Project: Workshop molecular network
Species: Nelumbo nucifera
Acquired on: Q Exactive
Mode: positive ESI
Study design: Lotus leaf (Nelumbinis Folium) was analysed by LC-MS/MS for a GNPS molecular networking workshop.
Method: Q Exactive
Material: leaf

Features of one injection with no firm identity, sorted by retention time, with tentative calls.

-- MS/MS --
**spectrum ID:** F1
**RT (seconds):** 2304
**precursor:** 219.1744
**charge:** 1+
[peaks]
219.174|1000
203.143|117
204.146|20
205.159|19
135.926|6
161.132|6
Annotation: C15H23O+; most likely C15H22O as [M+H]+. No structure assigned. Confidence 0.78.
Ranked candidates for C15H22O [M+H]+: 2,2,3,4,5,6,7-heptamethyl-4H-1-benzofuran, CC1=C2OC(C)(C)C(C)=C2C(C)C(C)=C1C: 15%; something else: 85%
Assigned peaks: 161.132: C12H17+ (C3H6O lost); 203.143: C14H19O+ (CH4 lost); 205.159: C14H21O+ (CH2 lost); 219.174: C15H23O+ precursor

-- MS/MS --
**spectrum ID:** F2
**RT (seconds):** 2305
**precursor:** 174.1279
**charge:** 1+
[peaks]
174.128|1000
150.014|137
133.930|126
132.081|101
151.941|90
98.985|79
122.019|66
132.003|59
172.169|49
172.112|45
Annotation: Tentative composition C12H16N+. Possibly formed in the source.

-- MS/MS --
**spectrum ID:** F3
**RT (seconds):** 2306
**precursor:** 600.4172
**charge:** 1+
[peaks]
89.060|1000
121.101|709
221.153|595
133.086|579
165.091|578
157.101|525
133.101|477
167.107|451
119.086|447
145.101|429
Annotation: Small ions: 157.101 C12H13+, 145.101 C11H13+, 133.101 C10H13+, 133.086 C6H13O3+, 121.101 C9H13+, 119.086 C9H11+, 89.060 C4H9O2+. Often a marker: 133.086 (polyethylene glycol unit), 89.060 (polyethylene glycol unit); isomers are possible.

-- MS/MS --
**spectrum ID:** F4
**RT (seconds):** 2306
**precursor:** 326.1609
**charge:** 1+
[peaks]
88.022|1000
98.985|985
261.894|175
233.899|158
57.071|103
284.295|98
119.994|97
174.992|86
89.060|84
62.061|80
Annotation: [M+H]+ of C17H27NOS2; a weak lead is CN(C)C(=S)Sc1cc(C(C)(C)C)c(O)c(C(C)(C)C)c1 or something close to it. Much of the strong signal is not assigned to this ion.

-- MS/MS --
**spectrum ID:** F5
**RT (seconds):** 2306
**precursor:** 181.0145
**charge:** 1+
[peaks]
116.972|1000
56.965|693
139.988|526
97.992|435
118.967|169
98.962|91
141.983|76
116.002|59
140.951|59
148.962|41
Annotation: Likely inorganic or metal-containing ion. Confidence 0.80.

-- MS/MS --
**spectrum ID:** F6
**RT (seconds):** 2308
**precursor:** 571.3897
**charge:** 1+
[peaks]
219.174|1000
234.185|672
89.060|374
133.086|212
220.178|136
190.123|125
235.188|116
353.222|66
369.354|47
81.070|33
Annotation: Small ions: 133.086 C6H13O3+, 89.060 C4H9O2+. Often a marker: 133.086 (polyethylene glycol unit), 89.060 (polyethylene glycol unit); isomers are possible.

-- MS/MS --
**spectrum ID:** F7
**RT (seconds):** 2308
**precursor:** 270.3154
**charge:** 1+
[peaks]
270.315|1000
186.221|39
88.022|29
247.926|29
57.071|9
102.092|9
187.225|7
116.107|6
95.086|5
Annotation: Ion formula C18H40N+; adduct and structure open.

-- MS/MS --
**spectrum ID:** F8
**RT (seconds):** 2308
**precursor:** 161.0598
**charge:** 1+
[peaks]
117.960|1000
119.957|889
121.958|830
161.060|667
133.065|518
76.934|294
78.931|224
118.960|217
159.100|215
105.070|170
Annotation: Tentative composition C10H9O2+. Much of the strong signal is not assigned to this ion.

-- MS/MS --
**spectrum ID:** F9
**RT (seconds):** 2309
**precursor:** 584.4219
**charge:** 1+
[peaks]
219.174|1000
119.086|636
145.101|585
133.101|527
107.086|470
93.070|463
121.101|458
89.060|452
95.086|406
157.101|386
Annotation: Small ions: 157.101 C12H13+, 145.101 C11H13+, 133.101 C10H13+, 121.101 C9H13+, 119.086 C9H11+, 107.086 C8H11+, 95.086 C7H11+, 93.070 C7H9+, 89.060 C4H9O2+. Often a marker: 89.060 (polyethylene glycol unit); isomers are possible.

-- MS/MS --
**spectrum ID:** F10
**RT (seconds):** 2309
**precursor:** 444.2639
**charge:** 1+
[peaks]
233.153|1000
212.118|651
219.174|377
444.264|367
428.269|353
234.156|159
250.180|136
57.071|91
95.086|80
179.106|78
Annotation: Ranked ion formulas (unconfirmed): C28H34N3O2+, score 0.33. Small ions: 95.086 C7H11+.

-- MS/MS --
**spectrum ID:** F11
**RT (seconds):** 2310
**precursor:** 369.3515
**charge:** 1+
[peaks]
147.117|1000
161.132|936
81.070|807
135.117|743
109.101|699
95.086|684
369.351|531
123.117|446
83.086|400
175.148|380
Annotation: [M+H-2H2O]+ of C27H48O2; a weak lead is 5-beta-cholestan-3-beta,6-beta-diol, CC(C)CCCC(C)C1CCC2C3CC(O)C4CC(O)CCC4(C)C3CCC12C or something close to it. Likely class: Steroids and steroid derivatives. Confidence 0.66.
Ranked candidates: Cholesterol, CC(C)CCCC(C)C1CCC2C3CC=C4CC(O)CCC4(C)C3CCC12C as [M+H-H2O]+: 30%; 5-beta-cholestan-3-beta,6-beta-diol, CC(C)CCCC(C)C1CCC2C3CC(O)C4CC(O)CCC4(C)C3CCC12C as [M+H-2H2O]+: 5%; something else: 65%
Assigned peaks: 81.070: C6H9+; 83.086: C6H11+; 95.086: C7H11+; 109.101: C8H13+; 123.117: C9H15+; 135.117: C10H15+; 147.117: C11H15+; 161.132: C12H17+; 175.148: C13H19+; 369.351: C27H45+ precursor

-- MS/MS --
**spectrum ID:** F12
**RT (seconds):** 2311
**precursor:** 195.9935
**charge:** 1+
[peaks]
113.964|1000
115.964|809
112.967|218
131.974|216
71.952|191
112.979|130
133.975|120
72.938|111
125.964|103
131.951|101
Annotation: Likely inorganic or metal-containing ion. Confidence 0.80.

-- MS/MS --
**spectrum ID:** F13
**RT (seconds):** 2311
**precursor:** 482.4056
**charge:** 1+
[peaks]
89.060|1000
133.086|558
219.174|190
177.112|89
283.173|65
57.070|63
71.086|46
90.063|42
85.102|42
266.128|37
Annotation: C25H56NO7+; most likely C25H52O7 as [M+NH4]+. No structure assigned. Likely class: Organooxygen compounds. Confidence 0.82.
Ranked candidates for C25H52O7 [M+NH4]+: CCCCCCCCCCCCCOCCOCCOCCOCCOCCOCCO: 14%; CCCCCCCCCCCC(C)OCCOCCOCCOCCOCCOCCO (in silico): 8%; something else: 78%
Assigned peaks: 57.070: C4H9+; 71.086: C5H11+; 85.102: C6H13+; 219.174: C15H23O+

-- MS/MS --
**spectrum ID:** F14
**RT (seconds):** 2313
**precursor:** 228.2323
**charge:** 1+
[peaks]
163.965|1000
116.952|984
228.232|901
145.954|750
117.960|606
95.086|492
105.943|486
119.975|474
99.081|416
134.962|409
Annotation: Tentative composition C14H30NO+. This spectrum alone may not be enough to confirm it.

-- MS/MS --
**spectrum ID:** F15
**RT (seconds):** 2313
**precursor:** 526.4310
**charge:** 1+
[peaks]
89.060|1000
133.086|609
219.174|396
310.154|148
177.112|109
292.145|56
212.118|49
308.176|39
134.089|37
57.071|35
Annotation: Tentative composition C27H60NO8+. Confidence 0.69.
Ranked candidates for C27H56O8 [M+NH4]+: CCCCCCCCCCCCCOCCOCCOCCOCCOCCOCCOCCO: 44%; CC(C)CCCCCCCCCCOCCOCCOCCOCCOCCOCCOCCO: 3%; something else: 53%
Assigned peaks: 219.174: C15H23O+

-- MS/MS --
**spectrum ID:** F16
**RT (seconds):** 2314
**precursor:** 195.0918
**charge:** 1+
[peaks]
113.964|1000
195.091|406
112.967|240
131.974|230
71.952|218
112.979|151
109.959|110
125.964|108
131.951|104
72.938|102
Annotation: Ion formula C13H11N2+; adduct and structure open. Possibly formed in the source. Much of the strong signal is not assigned to this ion.

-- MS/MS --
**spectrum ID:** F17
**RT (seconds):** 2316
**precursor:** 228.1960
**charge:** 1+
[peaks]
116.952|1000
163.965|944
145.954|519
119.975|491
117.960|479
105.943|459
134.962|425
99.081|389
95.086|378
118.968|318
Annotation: Tentative composition C13H26NO2+.

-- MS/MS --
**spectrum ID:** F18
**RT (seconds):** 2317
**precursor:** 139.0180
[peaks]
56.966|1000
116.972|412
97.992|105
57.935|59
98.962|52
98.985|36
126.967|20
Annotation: Likely inorganic or metal-containing ion. Confidence 0.80.

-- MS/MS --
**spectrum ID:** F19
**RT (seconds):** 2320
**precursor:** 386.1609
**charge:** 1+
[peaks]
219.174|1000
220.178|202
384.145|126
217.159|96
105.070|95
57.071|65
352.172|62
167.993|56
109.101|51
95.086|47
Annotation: Tentative composition C22H28NOS2+. Likely class: Benzothiazoles. Confidence 0.78.
Assigned peaks: 57.071: C4H9+; 95.086: C7H11+; 105.070: C8H9+; 109.101: C8H13+; 167.993: C7H6NS2+; 217.159: C15H21O+; 219.174: C15H23O+

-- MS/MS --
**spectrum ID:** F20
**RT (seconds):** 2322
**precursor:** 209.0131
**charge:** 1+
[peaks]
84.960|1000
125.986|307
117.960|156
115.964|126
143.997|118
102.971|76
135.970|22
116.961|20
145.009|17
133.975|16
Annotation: Likely inorganic or metal-containing ion. Confidence 0.80.

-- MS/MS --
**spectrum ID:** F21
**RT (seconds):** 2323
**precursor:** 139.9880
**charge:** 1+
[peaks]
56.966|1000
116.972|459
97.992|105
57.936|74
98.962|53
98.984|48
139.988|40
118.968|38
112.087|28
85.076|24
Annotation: Likely inorganic or metal-containing ion. Confidence 0.80.

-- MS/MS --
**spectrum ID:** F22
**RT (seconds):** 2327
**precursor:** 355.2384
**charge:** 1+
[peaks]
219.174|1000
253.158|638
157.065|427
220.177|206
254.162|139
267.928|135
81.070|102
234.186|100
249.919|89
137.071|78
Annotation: Ranked ion formulas (unconfirmed): C22H31N2O2+, score 0.34. Small ions: 137.071 C7H9N2O+, 81.070 C6H9+.

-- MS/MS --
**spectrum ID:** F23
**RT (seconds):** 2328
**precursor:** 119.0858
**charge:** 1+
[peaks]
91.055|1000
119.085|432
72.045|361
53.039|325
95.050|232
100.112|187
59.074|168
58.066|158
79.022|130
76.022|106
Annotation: Tentative composition C9H11+. Possibly formed in the source.

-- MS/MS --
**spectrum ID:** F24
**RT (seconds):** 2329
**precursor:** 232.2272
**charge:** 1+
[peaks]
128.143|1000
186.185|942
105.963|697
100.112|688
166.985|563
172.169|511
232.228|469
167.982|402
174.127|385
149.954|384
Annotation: Tentative composition C13H30NO2+. Much of the strong signal is not assigned to this ion.

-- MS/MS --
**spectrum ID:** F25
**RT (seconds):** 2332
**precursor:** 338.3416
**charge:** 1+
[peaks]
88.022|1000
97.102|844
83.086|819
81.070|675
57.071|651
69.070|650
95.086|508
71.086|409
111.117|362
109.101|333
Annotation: Ion formula C22H44NO+; adduct and structure open. Likely class: Fatty Acyls. Confidence 1.00.
Assigned peaks: 57.071: C4H9+; 69.070: C5H9+; 71.086: C5H11+; 81.070: C6H9+; 83.086: C6H11+; 95.086: C7H11+; 97.102: C7H13+; 109.101: C8H13+; 111.117: C8H15+

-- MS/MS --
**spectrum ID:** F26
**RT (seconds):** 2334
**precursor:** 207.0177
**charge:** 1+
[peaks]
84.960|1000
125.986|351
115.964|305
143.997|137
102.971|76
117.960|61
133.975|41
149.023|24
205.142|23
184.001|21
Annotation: Likely inorganic or metal-containing ion. Confidence 0.80.

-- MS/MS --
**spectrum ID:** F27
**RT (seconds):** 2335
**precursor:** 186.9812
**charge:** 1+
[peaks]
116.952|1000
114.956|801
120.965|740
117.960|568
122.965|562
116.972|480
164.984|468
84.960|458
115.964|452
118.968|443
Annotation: Likely inorganic or metal-containing ion. Confidence 0.80.

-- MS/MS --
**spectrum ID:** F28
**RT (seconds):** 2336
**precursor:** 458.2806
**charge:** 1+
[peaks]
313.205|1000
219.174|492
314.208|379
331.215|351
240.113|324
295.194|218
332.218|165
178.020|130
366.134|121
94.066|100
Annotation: Small ions: 94.066 C6H8N+.

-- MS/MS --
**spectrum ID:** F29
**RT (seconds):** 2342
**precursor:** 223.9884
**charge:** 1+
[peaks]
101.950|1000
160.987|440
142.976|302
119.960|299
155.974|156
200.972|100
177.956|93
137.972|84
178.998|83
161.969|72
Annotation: Likely inorganic or metal-containing ion. Confidence 0.80.

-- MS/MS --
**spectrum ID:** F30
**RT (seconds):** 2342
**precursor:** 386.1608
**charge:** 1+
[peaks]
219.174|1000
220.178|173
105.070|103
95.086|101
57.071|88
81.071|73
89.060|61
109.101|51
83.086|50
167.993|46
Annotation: Tentative composition C22H28NOS2+. Likely class: Benzothiazoles. Confidence 0.78.
Assigned peaks: 57.071: C4H9+; 81.071: C6H9+; 83.086: C6H11+; 95.086: C7H11+; 105.070: C8H9+; 109.101: C8H13+; 167.993: C7H6NS2+; 219.174: C15H23O+

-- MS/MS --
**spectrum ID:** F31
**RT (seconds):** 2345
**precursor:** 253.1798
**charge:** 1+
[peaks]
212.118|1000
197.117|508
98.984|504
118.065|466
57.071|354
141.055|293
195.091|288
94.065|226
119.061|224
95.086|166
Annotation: C15H25O3+; most likely C15H24O3 as [M+H]+. No structure assigned. Much of the strong signal is not assigned to this ion.

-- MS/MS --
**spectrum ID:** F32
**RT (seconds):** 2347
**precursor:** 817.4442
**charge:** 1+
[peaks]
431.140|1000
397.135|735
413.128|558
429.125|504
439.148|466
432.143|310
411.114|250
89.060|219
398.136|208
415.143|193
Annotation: Small ions: 89.060 C4H9O2+. Often a marker: 89.060 (polyethylene glycol unit); isomers are possible.

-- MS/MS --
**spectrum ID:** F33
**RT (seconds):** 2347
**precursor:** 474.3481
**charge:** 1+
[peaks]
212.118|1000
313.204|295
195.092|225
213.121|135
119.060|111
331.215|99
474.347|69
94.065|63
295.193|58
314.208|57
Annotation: Small ions: 119.060 C7H7N2+, 94.065 C6H8N+.

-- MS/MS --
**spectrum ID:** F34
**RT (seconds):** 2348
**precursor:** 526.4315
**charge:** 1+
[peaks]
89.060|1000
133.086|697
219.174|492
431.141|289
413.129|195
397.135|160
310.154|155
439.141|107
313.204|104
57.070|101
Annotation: Tentative composition C27H60NO8+. Confidence 0.69.
Ranked candidates for C27H56O8 [M+NH4]+: CCCCCCCCCCCCCOCCOCCOCCOCCOCCOCCOCCO: 44%; CC(C)CCCCCCCCCCOCCOCCOCCOCCOCCOCCOCCO: 3%; something else: 53%
Assigned peaks: 57.070: C4H9+; 219.174: C15H23O+
